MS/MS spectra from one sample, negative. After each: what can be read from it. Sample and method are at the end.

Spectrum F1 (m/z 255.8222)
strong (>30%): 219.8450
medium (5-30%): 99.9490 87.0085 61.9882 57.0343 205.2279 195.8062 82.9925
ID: Reads as inorganic or metal-containing ion. A better scan would help confirm this. Estimated probability 0.78. tR 17.7 min. Energy setting: 35.

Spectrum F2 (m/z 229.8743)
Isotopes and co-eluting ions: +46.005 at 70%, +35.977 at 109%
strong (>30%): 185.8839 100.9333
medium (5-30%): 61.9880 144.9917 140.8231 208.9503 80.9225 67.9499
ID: Reads as inorganic or metal-containing ion. Estimated probability 0.65. tR 17.7 min. Energy setting: 20.

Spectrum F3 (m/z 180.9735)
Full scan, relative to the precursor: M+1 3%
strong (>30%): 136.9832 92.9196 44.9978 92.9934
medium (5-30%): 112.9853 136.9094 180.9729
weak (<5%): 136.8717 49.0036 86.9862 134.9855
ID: Reads as inorganic or metal-containing ion. Estimated probability 0.80. tR 17.7 min. Energy setting: 20.

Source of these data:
Sample origin: Homo sapiens
Acquired on: Thermo Orbitrap Fusion Lumos Tribrid
Preparation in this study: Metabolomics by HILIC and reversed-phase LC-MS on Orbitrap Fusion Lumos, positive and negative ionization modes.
Sample: health: leukemia, short-term responder to CD19 CAR T therapy; material: CAR-T cells; method: reversed-phase negative mode; treatment: untreated control; outcome: Short term responders
Study: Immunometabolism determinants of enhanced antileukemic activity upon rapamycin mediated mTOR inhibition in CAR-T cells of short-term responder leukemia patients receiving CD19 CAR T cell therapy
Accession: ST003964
